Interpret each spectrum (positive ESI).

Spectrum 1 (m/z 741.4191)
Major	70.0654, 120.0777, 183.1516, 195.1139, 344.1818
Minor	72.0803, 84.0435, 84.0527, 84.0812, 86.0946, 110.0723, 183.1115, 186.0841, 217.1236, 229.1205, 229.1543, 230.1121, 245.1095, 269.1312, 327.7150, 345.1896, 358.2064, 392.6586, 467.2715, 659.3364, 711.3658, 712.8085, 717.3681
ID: By mass alone: 84.0812 C5H10N+, 72.0803 C4H10N+, 70.0654 C4H8N+. Observed at 701 s.

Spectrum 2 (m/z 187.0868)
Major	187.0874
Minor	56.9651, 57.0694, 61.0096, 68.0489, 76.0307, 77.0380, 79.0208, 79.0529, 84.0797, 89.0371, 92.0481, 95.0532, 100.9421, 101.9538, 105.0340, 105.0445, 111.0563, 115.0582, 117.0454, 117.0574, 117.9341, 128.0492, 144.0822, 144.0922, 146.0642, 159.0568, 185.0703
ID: Neutral losses: HNCO to 144.0822. Composition C11H11N2O+; not identified further. This scan alone may not settle the call. Observed at 702 s.

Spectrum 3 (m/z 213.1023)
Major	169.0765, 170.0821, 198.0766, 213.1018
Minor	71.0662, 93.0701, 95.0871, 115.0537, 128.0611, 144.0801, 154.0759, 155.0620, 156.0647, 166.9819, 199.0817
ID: Composition C13H13N2O+; not identified further. This scan alone may not settle the call. Observed at 704 s.

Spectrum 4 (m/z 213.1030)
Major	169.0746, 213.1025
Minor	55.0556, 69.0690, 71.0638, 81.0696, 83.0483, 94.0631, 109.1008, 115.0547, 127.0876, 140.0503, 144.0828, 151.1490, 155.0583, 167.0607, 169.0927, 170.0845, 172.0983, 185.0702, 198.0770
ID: Neutral losses: C2H6O to 167.0607. Fragments: 185.0702 C11H9N2O+, 167.0607 C11H7N2+, 115.0547 C9H7+, 83.0483 C5H7O+. Tentative composition C13H13N2O+. Observed at 703 s.

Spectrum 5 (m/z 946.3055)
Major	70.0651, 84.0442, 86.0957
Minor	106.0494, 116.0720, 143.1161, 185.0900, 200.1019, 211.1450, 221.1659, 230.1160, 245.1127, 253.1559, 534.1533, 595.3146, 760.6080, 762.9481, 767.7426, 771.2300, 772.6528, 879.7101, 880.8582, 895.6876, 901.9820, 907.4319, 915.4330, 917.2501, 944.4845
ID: By mass alone: 106.0494 C3H8NO3+, 84.0442 C4H6NO+, 70.0651 C4H8N+. Observed at 700 s.

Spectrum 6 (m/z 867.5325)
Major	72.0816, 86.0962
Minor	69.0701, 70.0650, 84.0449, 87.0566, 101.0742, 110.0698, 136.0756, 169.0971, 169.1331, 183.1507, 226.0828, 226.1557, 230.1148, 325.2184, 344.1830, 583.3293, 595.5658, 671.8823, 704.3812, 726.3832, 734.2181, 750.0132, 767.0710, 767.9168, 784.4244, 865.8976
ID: By mass alone: 86.0962 C5H12N+, 84.0449 C4H6NO+, 70.0650 C4H8N+. Observed at 704 s.

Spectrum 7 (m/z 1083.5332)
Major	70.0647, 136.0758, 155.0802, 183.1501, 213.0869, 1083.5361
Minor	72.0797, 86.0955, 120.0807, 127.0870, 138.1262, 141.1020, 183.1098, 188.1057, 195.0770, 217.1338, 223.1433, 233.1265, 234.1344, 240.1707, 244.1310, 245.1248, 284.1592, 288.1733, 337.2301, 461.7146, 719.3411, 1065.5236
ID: By mass alone: 136.0758 C8H10NO+, 127.0870 C6H11N2O+, 70.0647 C4H8N+. Observed at 705 s.

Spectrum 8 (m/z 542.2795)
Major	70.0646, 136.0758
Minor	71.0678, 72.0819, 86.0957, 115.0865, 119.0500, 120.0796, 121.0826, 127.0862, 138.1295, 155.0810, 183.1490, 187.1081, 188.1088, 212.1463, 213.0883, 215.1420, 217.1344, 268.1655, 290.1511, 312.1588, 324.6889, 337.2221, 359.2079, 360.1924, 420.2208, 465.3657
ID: By mass alone: 136.0758 C8H10NO+, 115.0865 C5H11N2O+, 70.0646 C4H8N+. Observed at 704 s.

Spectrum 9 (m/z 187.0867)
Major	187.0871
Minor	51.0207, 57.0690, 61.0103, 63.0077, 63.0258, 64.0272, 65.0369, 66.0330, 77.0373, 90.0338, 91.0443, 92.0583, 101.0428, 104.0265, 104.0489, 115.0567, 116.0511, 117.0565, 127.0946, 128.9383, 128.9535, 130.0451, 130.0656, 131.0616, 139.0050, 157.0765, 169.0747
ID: Neutral losses: CH2O to 157.0765. Tentative composition C11H11N2O+. Observed at 703 s.

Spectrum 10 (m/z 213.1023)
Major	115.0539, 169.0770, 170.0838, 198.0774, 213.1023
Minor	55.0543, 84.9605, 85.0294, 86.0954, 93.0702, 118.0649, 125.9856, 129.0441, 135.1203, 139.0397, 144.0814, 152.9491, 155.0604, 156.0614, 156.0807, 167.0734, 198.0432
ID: Fragment formulas: 169.0770 C11H9N2+, 144.0814 C10H10N+, 118.0649 C8H8N+, 115.0539 C9H7+. Tentatively Harmine, COc1ccc2c(c1)[nH]c1c(C)nccc12 or a related isomer (C13H12N2O, [M+H]+). (p = 0.51). Observed at 701 s.
Structure candidates for C13H12N2O [M+H]+, most likely first: 0.39 Harmine, COc1ccc2c(c1)[nH]c1c(C)nccc12; 0.14 6-Methoxyharman, COc1ccc2[nH]c3c(C)nccc3c2c1; 0.04 7-methoxy-1-methyl-2H-pyrido[3,4-b]indole, COc1ccc2c3cc[nH]c(C)c-3nc2c1; 0.43 none of these

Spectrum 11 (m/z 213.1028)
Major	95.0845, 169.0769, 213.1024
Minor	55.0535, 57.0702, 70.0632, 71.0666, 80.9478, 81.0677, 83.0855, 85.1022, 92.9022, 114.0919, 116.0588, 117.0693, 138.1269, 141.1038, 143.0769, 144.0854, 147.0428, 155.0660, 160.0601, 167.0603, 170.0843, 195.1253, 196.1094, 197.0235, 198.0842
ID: Neutral losses: C2H6O to 167.0603. Composition C13H13N2O+; not identified further. This scan alone may not settle the call. Observed at 701 s.

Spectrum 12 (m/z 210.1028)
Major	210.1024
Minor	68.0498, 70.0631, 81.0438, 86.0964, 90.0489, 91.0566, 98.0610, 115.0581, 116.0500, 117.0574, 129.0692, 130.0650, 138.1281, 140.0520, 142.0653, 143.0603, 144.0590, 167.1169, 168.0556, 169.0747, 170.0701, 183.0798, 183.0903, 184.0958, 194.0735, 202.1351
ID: Neutral losses: C3H6 to 168.0556. Tentative composition C13H12N3+. Observed at 705 s.

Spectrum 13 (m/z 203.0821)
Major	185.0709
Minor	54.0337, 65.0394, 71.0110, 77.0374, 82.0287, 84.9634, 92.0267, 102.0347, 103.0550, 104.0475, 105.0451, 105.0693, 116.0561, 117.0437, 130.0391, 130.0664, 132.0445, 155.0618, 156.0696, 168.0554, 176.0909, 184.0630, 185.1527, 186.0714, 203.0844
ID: Neutral losses: H2O to 185.0709. Likely Vasicinone, O=c1c2ccccc2nc2n1CCC2O (C11H10N2O2, [M+H]+). Class: Diazanaphthalenes. This scan alone may not settle the call. (p = 0.81). Observed at 705 s.
Structure candidates for C11H10N2O2 [M+H]+, most likely first: 0.81 Vasicinone, O=c1c2ccccc2nc2n1CCC2O; 0.19 none of these

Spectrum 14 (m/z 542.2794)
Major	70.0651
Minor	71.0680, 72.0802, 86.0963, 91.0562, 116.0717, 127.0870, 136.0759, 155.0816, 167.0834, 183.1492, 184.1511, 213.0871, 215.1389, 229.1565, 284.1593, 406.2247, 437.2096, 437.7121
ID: By mass alone: 136.0759 C8H10NO+, 72.0802 C4H10N+, 70.0651 C4H8N+. Observed at 705 s.

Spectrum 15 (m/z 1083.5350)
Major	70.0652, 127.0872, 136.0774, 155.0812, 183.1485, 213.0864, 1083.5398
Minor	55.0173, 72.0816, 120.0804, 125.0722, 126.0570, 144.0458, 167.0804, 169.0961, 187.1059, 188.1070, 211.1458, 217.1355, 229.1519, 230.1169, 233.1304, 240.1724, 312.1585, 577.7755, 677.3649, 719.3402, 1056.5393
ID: By mass alone: 127.0872 C6H11N2O+, 120.0804 C8H10N+, 70.0652 C4H8N+. Observed at 705 s.

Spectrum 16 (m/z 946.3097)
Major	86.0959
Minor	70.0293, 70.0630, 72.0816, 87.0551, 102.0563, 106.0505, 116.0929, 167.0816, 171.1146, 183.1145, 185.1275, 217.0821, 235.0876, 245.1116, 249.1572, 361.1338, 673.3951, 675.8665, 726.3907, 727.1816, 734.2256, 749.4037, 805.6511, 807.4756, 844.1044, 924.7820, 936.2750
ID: By mass alone: 106.0505 C3H8NO3+, 87.0551 C3H7N2O+, 86.0959 C5H12N+. Observed at 704 s.

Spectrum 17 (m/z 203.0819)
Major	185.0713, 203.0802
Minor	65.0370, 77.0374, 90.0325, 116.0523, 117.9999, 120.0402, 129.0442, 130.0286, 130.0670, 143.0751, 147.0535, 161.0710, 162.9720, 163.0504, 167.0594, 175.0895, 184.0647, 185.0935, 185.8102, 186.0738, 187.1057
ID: Neutral losses: H2O to 185.0713. Likely Vasicinone, O=c1c2ccccc2nc2n1CCC2O (C11H10N2O2, [M+H]+). Class: Diazanaphthalenes. This scan alone may not settle the call. (p = 0.81). Observed at 705 s.
Structure candidates for C11H10N2O2 [M+H]+, most likely first: 0.81 Vasicinone, O=c1c2ccccc2nc2n1CCC2O; 0.19 none of these

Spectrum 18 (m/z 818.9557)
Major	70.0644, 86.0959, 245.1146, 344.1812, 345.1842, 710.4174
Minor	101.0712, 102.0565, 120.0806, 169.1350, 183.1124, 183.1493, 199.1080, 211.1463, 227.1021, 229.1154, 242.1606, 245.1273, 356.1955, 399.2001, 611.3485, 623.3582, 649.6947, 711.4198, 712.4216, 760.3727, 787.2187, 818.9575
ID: By mass alone: 120.0806 C8H10N+, 101.0712 C4H9N2O+, 86.0959 C5H12N+. Observed at 704 s.

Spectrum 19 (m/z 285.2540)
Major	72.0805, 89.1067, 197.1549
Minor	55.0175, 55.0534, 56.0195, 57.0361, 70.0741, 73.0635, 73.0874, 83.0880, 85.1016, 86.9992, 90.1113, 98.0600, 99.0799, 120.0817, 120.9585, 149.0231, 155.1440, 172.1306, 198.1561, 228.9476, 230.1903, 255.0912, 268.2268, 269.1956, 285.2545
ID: Neutral losses: NH3 to 268.2268. C16H33N2O2+; most likely C16H32N2O2 as [M+H]+. No structure assigned. This scan alone may not settle the call. (p = 0.86). Observed at 701 s.
Structure candidates for C16H32N2O2 [M+H]+, most likely first: 0.10 CCCCCC(=O)CCCCCC(=O)NCCCCN (in silico); 0.03 CCCCCCCCCC(=O)CC(=O)NCCCCN (in silico); 0.87 none of these

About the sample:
Organism: Pseudomonas aeruginosa
Mass spectrometer: timsTOF Pro
Preparation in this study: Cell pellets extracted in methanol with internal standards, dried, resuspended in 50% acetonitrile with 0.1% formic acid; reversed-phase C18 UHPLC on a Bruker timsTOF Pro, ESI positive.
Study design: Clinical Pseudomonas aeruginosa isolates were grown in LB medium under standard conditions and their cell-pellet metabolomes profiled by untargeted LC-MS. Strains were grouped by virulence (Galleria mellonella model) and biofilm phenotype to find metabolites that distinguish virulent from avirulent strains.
Sample metadata: material: bacterial cell pellet; method: reversed-phase C18 LC-MS, ESI positive, timsTOF Pro; extract: methanol; strain: isolate CH2682; time: grown to OD600 about 2; medium: LB medium
Study: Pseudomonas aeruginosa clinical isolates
